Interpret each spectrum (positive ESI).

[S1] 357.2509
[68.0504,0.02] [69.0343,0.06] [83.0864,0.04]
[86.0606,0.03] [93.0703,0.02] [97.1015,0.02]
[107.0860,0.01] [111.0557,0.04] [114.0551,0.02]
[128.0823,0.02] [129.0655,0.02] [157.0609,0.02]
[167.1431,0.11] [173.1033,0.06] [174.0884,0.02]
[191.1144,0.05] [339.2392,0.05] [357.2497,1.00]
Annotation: Losses from the precursor: H2O to 339.2392. Small ions: 173.1033 C6H13N4O2+, 167.1431 C11H19O+, 157.0609 C6H9N2O3+, 129.0655 C5H9N2O2+, 114.0551 C5H8NO2+, 97.1015 C7H13+, 93.0703 C7H9+. Retention 406 s.

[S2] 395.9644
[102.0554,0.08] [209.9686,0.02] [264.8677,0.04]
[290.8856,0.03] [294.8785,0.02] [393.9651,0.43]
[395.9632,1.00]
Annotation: Reads as inorganic or metal-containing ion. Retention 369 s.

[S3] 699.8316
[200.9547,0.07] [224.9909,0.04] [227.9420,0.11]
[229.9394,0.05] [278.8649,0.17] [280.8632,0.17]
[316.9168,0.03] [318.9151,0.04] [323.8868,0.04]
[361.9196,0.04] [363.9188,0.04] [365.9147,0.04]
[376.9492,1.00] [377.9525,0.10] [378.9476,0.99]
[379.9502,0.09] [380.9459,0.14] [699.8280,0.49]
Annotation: Reads as inorganic or metal-containing ion. Retention 379 s.

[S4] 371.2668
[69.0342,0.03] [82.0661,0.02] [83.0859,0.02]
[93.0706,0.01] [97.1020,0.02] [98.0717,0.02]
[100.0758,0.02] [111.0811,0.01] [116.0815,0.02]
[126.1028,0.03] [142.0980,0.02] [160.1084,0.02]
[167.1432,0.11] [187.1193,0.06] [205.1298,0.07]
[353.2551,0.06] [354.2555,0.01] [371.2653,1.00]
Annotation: Losses from the precursor: H2O to 353.2551. Small ions: 167.1432 C11H19O+, 160.1084 C6H14N3O2+, 126.1028 C6H12N3+, 116.0815 C4H10N3O+, 100.0758 C5H10NO+, 83.0859 C6H11+. Retention 405 s.

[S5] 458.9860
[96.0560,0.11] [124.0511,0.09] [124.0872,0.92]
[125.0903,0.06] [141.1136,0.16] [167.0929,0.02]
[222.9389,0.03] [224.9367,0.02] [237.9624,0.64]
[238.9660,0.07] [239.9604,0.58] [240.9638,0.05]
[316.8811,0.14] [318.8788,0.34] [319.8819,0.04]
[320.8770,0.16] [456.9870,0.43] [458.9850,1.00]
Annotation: Reads as inorganic or metal-containing ion. Retention 406 s.

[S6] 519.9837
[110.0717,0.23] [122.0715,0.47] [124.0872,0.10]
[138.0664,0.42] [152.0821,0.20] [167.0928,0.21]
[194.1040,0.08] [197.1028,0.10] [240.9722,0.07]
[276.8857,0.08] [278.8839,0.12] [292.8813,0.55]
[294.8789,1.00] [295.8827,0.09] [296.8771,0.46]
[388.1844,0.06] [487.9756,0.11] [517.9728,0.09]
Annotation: Small ions: 167.0928 C7H11N4O+, 152.0821 C7H10N3O+, 138.0664 C6H8N3O+, 124.0872 C6H10N3+, 122.0715 C6H8N3+, 110.0717 C5H8N3+. Often a marker: 110.0717 (histidine immonium); isomers are possible. Retention 407 s.

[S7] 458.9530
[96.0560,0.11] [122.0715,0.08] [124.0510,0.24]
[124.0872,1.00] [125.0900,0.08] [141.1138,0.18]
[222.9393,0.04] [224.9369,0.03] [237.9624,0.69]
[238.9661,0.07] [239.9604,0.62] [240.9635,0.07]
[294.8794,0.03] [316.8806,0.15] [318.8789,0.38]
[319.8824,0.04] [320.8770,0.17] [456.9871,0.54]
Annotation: Small ions: 141.1138 C6H13N4+, 124.0872 C6H10N3+, 122.0715 C6H8N3+, 96.0560 C4H6N3+. Retention 405 s.

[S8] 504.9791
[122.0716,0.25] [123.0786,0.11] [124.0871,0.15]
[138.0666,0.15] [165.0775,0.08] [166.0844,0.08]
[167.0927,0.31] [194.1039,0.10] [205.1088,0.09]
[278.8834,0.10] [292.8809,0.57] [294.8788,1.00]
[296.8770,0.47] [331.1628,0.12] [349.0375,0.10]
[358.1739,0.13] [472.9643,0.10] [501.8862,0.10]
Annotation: Small ions: 167.0927 C7H11N4O+, 124.0871 C6H10N3+, 122.0716 C6H8N3+. Retention 407 s.

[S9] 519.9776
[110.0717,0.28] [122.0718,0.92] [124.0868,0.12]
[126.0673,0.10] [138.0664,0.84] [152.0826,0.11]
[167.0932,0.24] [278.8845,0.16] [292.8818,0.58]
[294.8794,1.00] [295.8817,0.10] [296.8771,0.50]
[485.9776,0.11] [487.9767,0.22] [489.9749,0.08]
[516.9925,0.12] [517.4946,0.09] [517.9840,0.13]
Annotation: Small ions: 138.0664 C6H8N3O+, 124.0868 C6H10N3+. Retention 403 s.

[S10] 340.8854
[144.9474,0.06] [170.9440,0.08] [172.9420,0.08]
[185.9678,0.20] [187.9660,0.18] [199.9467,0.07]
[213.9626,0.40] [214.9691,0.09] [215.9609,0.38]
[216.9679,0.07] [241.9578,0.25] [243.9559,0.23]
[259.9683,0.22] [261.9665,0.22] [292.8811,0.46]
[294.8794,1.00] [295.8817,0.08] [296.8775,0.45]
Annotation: Reads as inorganic or metal-containing ion. Retention 391 s.

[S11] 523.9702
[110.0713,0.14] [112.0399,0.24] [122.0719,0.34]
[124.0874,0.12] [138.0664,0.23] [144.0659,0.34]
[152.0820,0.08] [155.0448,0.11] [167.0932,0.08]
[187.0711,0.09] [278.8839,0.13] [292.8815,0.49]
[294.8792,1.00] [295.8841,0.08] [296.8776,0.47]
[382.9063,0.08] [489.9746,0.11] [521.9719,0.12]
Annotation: Small ions: 155.0448 C6H7N2O3+, 152.0820 C7H10N3O+, 138.0664 C6H8N3O+, 110.0713 C5H8N3+. Retention 404 s.

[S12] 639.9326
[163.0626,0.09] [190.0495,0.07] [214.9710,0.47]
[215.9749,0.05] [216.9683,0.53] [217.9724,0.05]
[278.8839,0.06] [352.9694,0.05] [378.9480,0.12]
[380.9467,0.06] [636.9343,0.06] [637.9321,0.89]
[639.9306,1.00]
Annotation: Reads as inorganic or metal-containing ion. Retention 384 s.

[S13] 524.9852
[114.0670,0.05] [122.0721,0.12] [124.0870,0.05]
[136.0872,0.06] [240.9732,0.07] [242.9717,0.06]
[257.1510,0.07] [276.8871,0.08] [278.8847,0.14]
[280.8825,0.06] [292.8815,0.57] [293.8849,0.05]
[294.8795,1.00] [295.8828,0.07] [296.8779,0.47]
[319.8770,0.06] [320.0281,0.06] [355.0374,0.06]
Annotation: Reads as inorganic or metal-containing ion. Retention 415 s.

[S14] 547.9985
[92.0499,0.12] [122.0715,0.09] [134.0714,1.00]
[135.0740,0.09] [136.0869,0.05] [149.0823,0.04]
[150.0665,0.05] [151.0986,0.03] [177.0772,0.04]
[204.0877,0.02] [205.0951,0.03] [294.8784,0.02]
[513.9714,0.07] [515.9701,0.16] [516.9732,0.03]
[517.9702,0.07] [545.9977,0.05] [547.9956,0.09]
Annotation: Small ions: 136.0869 C7H10N3+, 134.0714 C7H8N3+, 122.0715 C6H8N3+. Retention 374 s.

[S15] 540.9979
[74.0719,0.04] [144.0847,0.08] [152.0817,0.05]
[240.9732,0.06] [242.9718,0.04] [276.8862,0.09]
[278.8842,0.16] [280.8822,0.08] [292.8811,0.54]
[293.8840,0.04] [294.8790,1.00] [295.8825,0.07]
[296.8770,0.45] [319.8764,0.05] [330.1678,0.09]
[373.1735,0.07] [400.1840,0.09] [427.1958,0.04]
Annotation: Reads as inorganic or metal-containing ion. Retention 423 s.

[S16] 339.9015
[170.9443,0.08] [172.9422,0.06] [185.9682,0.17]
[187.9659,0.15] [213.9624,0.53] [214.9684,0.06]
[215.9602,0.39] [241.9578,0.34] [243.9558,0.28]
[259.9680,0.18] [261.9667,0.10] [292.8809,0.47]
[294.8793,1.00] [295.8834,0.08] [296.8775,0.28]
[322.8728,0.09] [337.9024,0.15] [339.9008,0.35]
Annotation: Reads as inorganic or metal-containing ion. Retention 394 s.

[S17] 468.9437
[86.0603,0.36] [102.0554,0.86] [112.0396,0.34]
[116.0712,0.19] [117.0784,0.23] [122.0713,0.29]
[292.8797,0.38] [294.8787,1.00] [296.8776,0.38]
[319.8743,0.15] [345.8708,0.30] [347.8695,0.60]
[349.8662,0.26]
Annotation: Reads as inorganic or metal-containing ion. Retention 388 s.

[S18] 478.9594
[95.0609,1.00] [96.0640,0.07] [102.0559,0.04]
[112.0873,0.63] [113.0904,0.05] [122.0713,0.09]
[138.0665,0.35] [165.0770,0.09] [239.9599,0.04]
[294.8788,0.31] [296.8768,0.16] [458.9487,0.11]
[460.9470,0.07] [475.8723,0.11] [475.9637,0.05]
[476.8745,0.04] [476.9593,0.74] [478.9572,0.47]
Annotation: Small ions: 138.0665 C6H8N3O+, 122.0713 C6H8N3+, 112.0873 C5H10N3+. Retention 393 s.

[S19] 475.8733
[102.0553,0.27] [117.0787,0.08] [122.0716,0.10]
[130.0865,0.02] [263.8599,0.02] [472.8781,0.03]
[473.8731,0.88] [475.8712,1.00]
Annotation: Small ions: 122.0716 C6H8N3+, 102.0553 C4H8NO2+. Retention 385 s.

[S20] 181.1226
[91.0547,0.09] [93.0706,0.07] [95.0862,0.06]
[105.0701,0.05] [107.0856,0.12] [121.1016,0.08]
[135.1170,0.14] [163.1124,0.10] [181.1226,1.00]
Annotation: [M+H]+ of C11H16O2, probably Dihydroactinidiolide, CC1(C)CCCC2(C)OC(=O)C=C12. Class: Benzofurans. Retention 425 s.
Ranked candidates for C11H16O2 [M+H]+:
0.80 Dihydroactinidiolide, CC1(C)CCCC2(C)OC(=O)C=C12
0.20 not listed
Annotated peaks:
m/z 181.1226 C11H17O2+ precursor
m/z 163.1124 C11H15O+ loss of H2O
m/z 135.1170 C10H15+ loss of CH2O2
m/z 121.1016 C9H13+ loss of C2H4O2
m/z 107.0856 C8H11+ loss of C3H6O2
m/z 105.0701 C8H9+ loss of C3H8O2
m/z 95.0862 C7H11+ loss of C4H6O2
m/z 93.0706 C7H9+ loss of C4H8O2
m/z 91.0547 C7H7+ loss of C4H10O2

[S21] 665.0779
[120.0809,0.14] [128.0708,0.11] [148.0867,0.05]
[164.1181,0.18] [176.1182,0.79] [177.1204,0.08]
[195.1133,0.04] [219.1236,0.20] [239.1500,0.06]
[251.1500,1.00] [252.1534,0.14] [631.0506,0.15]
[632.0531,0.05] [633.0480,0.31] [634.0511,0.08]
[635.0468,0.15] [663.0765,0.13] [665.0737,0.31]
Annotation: Small ions: 164.1181 C9H14N3+, 128.0708 C6H10NO2+, 120.0809 C8H10N+. Retention 382 s.

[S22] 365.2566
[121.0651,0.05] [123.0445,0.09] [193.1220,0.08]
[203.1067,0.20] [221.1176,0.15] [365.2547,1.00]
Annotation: Small ions: 123.0445 C7H7O2+, 121.0651 C8H9O+. Retention 383 s.

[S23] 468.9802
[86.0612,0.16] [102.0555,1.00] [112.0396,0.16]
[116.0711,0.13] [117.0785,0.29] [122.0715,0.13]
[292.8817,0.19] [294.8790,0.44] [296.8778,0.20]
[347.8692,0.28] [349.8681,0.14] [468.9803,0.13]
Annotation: Small ions: 122.0715 C6H8N3+, 112.0396 C5H6NO2+. Retention 385 s.

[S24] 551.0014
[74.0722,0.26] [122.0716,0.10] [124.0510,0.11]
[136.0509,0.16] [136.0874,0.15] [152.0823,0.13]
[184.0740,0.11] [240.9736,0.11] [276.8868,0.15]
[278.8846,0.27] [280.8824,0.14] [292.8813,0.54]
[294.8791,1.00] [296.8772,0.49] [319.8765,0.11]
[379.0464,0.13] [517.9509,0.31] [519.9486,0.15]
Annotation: Small ions: 122.0716 C6H8N3+. Retention 410 s.

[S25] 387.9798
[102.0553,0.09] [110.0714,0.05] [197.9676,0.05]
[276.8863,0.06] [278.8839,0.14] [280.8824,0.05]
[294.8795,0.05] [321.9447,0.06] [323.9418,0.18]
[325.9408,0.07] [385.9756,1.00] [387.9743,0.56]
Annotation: Reads as inorganic or metal-containing ion. Retention 371 s.

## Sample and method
Sample origin: Aplysina (sponge)
Preparation in this study: Freeze-dried sponge tissue extracted in dichloromethane-methanol 1:1, resuspended in methanol; C18 reversed-phase UPLC, Bruker ImpactII Qq-TOF, positive ESI, data-dependent MS/MS.
Material: frozen sponge tissue
Extract: dichloromethane-methanol (1:1)
Method: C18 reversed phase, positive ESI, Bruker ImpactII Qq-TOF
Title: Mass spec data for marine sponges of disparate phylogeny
Tags: Marine sponge, Natural products
